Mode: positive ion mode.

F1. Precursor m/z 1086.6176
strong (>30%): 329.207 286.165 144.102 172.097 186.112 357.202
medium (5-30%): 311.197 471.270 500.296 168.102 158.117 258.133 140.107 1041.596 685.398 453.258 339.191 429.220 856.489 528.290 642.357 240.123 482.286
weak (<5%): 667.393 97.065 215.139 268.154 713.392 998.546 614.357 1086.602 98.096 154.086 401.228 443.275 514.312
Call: Tentatively CCC1NC(=O)C(C)OC(=O)C(C(C)C)NC(=O)C(C(C)C)OC(=O)C(C(C)C)NC(=O)C(C)OC(=O)C(C(C)C)NC(=O)C(C(C)C)OC(=O)C(C(C)C)NC(=O)C(C)OC(=O)C(C)NC(=O)C(C(C)C)OC1=O or a related isomer (C51H84N6O18, [M+NH4]+). Class: Peptidomimetics. tR 725 s.
Annotated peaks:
- m/z 1041.596 C50H85N6O17+ (loss of CH3NO)
- m/z 357.202 C17H29N2O6+
- m/z 339.191 C17H27N2O5+
- m/z 329.207 C16H29N2O5+
- m/z 311.197 C16H27N2O4+
- m/z 286.165 C14H24NO5+
- m/z 258.133 C12H20NO5+
- m/z 240.123 C12H18NO4+
- m/z 186.112 C9H16NO3+
- m/z 172.097 C8H14NO3+
- m/z 168.102 C9H14NO2+
- m/z 158.117 C8H16NO2+
- m/z 144.102 C7H14NO2+
- m/z 140.107 C8H14NO+

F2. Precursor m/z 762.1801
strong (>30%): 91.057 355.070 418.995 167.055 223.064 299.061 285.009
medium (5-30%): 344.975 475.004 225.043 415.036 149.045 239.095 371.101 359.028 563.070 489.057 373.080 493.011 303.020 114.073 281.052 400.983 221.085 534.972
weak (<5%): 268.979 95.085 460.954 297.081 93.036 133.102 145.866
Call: Reads as siloxane background ion. tR 725 s.

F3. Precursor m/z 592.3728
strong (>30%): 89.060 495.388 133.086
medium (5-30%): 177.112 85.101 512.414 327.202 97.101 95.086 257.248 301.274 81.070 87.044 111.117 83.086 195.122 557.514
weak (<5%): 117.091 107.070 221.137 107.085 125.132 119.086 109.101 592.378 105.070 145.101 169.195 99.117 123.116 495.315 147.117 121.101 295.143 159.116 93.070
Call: Tentatively CCCCCCCCCCCCOCCOCCOCCOCCOCCOCCOCCOS(=O)(=O)O or a related isomer (C26H54O11S, [M+NH4]+). tR 727 s.
Chance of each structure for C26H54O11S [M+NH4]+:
- CCCCCCCCCCCCOCCOCCOCCOCCOCCOCCOCCOS(=O)(=O)O (0.55)
- not listed (0.45)
Annotated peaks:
- m/z 592.378 C26H58NO11S+ precursor
- m/z 495.388 C26H55O8+ (loss of H3NO3S)
- m/z 327.202 C14H31O8+
- m/z 301.274 C18H37O3+
- m/z 257.248 C16H33O2+
- m/z 221.137 C10H21O5+
- m/z 195.122 C8H19O5+
- m/z 177.112 C8H17O4+
- m/z 125.132 C9H17+
- m/z 119.086 C9H11+
- m/z 117.091 C6H13O2+
- m/z 111.117 C8H15+
- m/z 109.101 C8H13+
- m/z 107.085 C8H11+
- m/z 107.070 C4H11O3+
- m/z 97.101 C7H13+
- m/z 95.086 C7H11+
- m/z 89.060 C4H9O2+
- m/z 87.044 C4H7O2+
- m/z 85.101 C6H13+
- m/z 83.086 C6H11+
- m/z 81.070 C6H9+

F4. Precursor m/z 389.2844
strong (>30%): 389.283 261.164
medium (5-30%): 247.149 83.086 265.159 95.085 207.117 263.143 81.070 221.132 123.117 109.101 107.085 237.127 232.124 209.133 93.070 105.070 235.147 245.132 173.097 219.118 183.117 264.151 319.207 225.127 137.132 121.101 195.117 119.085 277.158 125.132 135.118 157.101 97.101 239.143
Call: Ion formula probably C28H37O+. Class: Steroids and steroid derivatives. A better scan would help confirm this. tR 728 s.
Annotated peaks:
- m/z 389.283 C28H37O+ precursor
- m/z 277.158 C20H21O+
- m/z 265.159 C19H21O+
- m/z 264.151 C19H20O+•
- m/z 263.143 C19H19O+
- m/z 261.164 C20H21+
- m/z 247.149 C19H19+
- m/z 245.132 C19H17+
- m/z 239.143 C17H19O+
- m/z 237.127 C17H17O+
- m/z 235.147 C18H19+
- m/z 232.124 C18H16+•
- m/z 225.127 C16H17O+
- m/z 221.132 C17H17+
- m/z 209.133 C16H17+
- m/z 207.117 C16H15+
- m/z 195.117 C15H15+
- m/z 183.117 C14H15+
- m/z 173.097 C12H13O+
- m/z 157.101 C12H13+
- m/z 137.132 C10H17+
- m/z 135.118 C10H15+
- m/z 125.132 C9H17+
- m/z 123.117 C9H15+
- m/z 119.085 C9H11+
- m/z 109.101 C8H13+
- m/z 107.085 C8H11+
- m/z 105.070 C8H9+
- m/z 97.101 C7H13+
- m/z 95.085 C7H11+
- m/z 93.070 C7H9+
- m/z 83.086 C6H11+
- m/z 81.070 C6H9+

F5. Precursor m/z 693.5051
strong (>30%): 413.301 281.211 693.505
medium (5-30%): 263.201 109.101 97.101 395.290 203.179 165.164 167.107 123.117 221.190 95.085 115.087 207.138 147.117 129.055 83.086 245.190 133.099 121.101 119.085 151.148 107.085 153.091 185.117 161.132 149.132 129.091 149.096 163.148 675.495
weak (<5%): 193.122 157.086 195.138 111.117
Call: Ion formula probably C39H69N2O8+. A better scan would help confirm this. tR 730 s.
Annotated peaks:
- m/z 693.505 C39H69N2O8+ precursor
- m/z 675.495 C39H67N2O7+ (loss of H2O)
- m/z 413.301 C22H41N2O5+
- m/z 395.290 C22H39N2O4+
- m/z 281.211 C17H29O3+
- m/z 263.201 C17H27O2+
- m/z 245.190 C17H25O+
- m/z 221.190 C15H25O+
- m/z 207.138 C13H19O2+
- m/z 203.179 C15H23+
- m/z 195.138 C12H19O2+
- m/z 193.122 C12H17O2+
- m/z 185.117 C10H17O3+
- m/z 167.107 C10H15O2+
- m/z 165.164 C12H21+
- m/z 163.148 C12H19+
- m/z 161.132 C12H17+
- m/z 157.086 C8H13O3+
- m/z 153.091 C9H13O2+
- m/z 151.148 C11H19+
- m/z 149.132 C11H17+
- m/z 149.096 C10H13O+
- m/z 147.117 C11H15+
- m/z 129.091 C7H13O2+
- m/z 129.055 C6H9O3+
- m/z 123.117 C9H15+
- m/z 119.085 C9H11+
- m/z 115.087 C5H11N2O+
- m/z 111.117 C8H15+
- m/z 109.101 C8H13+
- m/z 107.085 C8H11+
- m/z 97.101 C7H13+
- m/z 95.085 C7H11+
- m/z 83.086 C6H11+

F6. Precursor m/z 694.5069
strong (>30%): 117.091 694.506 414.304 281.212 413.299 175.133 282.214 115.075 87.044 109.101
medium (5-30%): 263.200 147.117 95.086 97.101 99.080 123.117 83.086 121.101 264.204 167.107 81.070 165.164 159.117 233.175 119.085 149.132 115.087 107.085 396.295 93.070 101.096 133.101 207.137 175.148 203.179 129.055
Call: Small ions: 167.107 C10H15O2+, 165.164 C12H21+, 159.117 C12H15+, 149.132 C11H17+, 147.117 C11H15+, 129.055 C6H9O3+, 123.117 C9H15+, 119.085 C9H11+, 117.091 C6H13O2+, 115.087 C5H11N2O+, 115.075 C6H11O2+, 109.101 C8H13+, 107.085 C8H11+, 101.096 C6H13O+, 99.080 C6H11O+, 97.101 C7H13+, 95.086 C7H11+, 93.070 C7H9+, 87.044 C4H7O2+, 83.086 C6H11+, 81.070 C6H9+. tR 730 s.

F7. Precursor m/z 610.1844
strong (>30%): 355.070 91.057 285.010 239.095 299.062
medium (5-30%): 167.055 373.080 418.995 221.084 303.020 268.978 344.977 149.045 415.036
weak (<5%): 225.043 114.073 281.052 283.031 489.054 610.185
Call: Reads as siloxane background ion. tR 731 s.

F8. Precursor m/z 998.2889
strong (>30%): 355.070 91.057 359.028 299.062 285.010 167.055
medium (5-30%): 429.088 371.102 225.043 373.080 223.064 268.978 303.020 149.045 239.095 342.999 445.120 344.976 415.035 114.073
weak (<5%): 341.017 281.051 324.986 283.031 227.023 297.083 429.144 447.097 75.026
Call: Reads as siloxane background ion. tR 733 s.

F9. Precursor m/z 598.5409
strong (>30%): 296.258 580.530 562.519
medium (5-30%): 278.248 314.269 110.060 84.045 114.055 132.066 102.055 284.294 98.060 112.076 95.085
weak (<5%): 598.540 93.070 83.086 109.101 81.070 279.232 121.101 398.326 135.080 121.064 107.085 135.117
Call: Tentatively the lipid Cer 36:1;O4 (C36H71NO5, [M+H]+). tR 733 s.
Annotated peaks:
- m/z 598.540 C36H72NO5+ precursor
- m/z 580.530 C36H70NO4+ (loss of H2O)
- m/z 562.519 C36H68NO3+ (loss of 2 H2O)
- m/z 314.269 C18H36NO3+
- m/z 296.258 C18H34NO2+
- m/z 284.294 C18H38NO+
- m/z 278.248 C18H32NO+
- m/z 132.066 C5H10NO3+
- m/z 114.055 C5H8NO2+
- m/z 112.076 C6H10NO+
- m/z 110.060 C6H8NO+
- m/z 102.055 C4H8NO2+
- m/z 98.060 C5H8NO+
- m/z 95.085 C7H11+
- m/z 84.045 C4H6NO+

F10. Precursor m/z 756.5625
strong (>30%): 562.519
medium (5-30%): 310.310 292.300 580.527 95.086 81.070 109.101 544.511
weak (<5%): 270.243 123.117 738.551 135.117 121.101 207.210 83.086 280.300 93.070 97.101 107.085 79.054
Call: Tentatively CCCCC=CCCCCCCCCC(O)C(=O)NC(COC1OC(C(=O)O)C(O)C(O)C1O)C(O)CCCCCCCCCC=CCCCCCC or a related isomer (C42H77NO10, [M+H]+). Class: Sphingolipids. tR 734 s.
Chance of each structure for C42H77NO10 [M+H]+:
- CCCCC=CCCCCCCCCC(O)C(=O)NC(COC1OC(C(=O)O)C(O)C(O)C1O)C(O)CCCCCCCCCC=CCCCCCC (0.20)
- not listed (0.80)
Annotated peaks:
- m/z 562.519 C36H68NO3+
- m/z 310.310 C20H40NO+
- m/z 292.300 C20H38N+
- m/z 270.243 C16H32NO2+
- m/z 123.117 C9H15+
- m/z 109.101 C8H13+
- m/z 95.086 C7H11+
- m/z 81.070 C6H9+

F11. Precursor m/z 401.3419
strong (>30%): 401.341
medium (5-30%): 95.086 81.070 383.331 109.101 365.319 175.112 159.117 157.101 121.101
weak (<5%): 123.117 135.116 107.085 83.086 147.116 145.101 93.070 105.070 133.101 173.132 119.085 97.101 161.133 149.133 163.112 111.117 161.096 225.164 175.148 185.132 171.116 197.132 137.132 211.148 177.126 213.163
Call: Likely 7-Oxocholesterol, CC(C)CCCC(C)C1CCC2C3C(=O)C=C4CC(O)CCC4(C)C3CCC12C or a close isomer (C27H44O2, [M+H]+). Class: Steroids and steroid derivatives. tR 735 s.
Chance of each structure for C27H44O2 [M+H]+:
- 7-Oxocholesterol, CC(C)CCCC(C)C1CCC2C3C(=O)C=C4CC(O)CCC4(C)C3CCC12C (0.44)
- CC(C)CCCC(C)C1CCC2C3C(=O)C4OC45CCCCC5(C)C3CCC12C (0.06)
- 7-Dehydrocholesterol 5,6-oxide, CC(C)CCCC(C)C1CCC2C3=CC4OC45CC(O)CCC5(C)C3CCC21C (0.04)
- not listed (0.46)
Annotated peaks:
- m/z 401.341 C27H45O2+ precursor
- m/z 383.331 C27H43O+ (loss of H2O)
- m/z 365.319 C27H41+ (loss of 2 H2O)
- m/z 213.163 C16H21+
- m/z 211.148 C16H19+
- m/z 197.132 C15H17+
- m/z 185.132 C14H17+
- m/z 177.126 C12H17O+
- m/z 175.148 C13H19+
- m/z 175.112 C12H15O+
- m/z 173.132 C13H17+
- m/z 171.116 C13H15+
- m/z 163.112 C11H15O+
- m/z 161.133 C12H17+
- m/z 161.096 C11H13O+
- m/z 159.117 C12H15+
- m/z 157.101 C12H13+
- m/z 149.133 C11H17+
- m/z 147.116 C11H15+
- m/z 145.101 C11H13+
- m/z 137.132 C10H17+
- m/z 135.116 C10H15+
- m/z 123.117 C9H15+
- m/z 119.085 C9H11+
- m/z 111.117 C8H15+
- m/z 109.101 C8H13+
- m/z 107.085 C8H11+
- m/z 105.070 C8H9+
- m/z 97.101 C7H13+
- m/z 95.086 C7H11+
- m/z 93.070 C7H9+
- m/z 83.086 C6H11+
- m/z 81.070 C6H9+

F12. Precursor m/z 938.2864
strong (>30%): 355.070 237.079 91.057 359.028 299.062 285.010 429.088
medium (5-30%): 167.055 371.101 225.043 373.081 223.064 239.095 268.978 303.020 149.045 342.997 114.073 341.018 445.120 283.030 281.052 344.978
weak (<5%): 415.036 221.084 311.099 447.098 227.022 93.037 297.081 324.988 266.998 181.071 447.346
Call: Reads as siloxane background ion. tR 736 s.

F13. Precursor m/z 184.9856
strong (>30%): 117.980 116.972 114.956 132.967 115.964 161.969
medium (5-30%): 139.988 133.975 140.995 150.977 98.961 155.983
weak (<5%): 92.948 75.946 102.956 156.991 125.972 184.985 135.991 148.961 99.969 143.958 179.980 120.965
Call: Reads as inorganic or metal-containing ion. tR 736 s.

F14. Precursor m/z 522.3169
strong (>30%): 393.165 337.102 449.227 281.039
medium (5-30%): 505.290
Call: Ion formula probably C29H49NO3PS+. This ion alone may not settle the call. tR 738 s.
Annotated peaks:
- m/z 505.290 C29H46O3PS+ (loss of NH3)
- m/z 449.227 C25H38O3PS+ (loss of C4H11N)
- m/z 393.165 C21H30O3PS+
- m/z 337.102 C17H22O3PS+

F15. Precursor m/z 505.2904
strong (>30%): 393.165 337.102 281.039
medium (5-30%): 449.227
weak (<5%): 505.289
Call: Ion formula probably C29H46O3PS+. tR 738 s.
Chance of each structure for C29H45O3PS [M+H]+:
- CSP(=O)(Oc1ccc(C(C)(C)C)cc1C(C)(C)C)Oc1ccc(C(C)(C)C)cc1C(C)(C)C (in silico) (0.16)
- not listed (0.84)
Annotated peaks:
- m/z 505.289 C29H46O3PS+ precursor
- m/z 449.227 C25H38O3PS+ (loss of C4H8)
- m/z 393.165 C21H30O3PS+
- m/z 337.102 C17H22O3PS+
- m/z 281.039 C13H14O3PS+

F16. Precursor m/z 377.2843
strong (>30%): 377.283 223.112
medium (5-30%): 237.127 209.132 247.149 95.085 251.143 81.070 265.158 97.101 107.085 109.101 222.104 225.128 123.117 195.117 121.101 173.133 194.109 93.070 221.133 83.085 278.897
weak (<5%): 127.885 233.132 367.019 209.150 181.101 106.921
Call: Ion formula probably C27H37O+. A better scan would help confirm this. tR 738 s.
Annotated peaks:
- m/z 377.283 C27H37O+ precursor
- m/z 265.158 C19H21O+
- m/z 251.143 C18H19O+
- m/z 247.149 C19H19+
- m/z 237.127 C17H17O+
- m/z 233.132 C18H17+
- m/z 225.128 C16H17O+
- m/z 223.112 C16H15O+
- m/z 222.104 C16H14O+•
- m/z 221.133 C17H17+
- m/z 209.132 C16H17+
- m/z 195.117 C15H15+
- m/z 194.109 C15H14+•
- m/z 181.101 C14H13+
- m/z 173.133 C13H17+
- m/z 123.117 C9H15+
- m/z 109.101 C8H13+
- m/z 107.085 C8H11+
- m/z 97.101 C7H13+
- m/z 95.085 C7H11+
- m/z 93.070 C7H9+
- m/z 83.085 C6H11+
- m/z 81.070 C6H9+

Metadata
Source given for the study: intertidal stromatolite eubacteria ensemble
Mass spectrometer: Q Exactive
Sample: extract: methanol (100%); method: C18 reverse phase, positive ESI, Q Exactive; material: pool water (dissolved organic matter); setting: stromatolite barrage pool; site: S6
Project: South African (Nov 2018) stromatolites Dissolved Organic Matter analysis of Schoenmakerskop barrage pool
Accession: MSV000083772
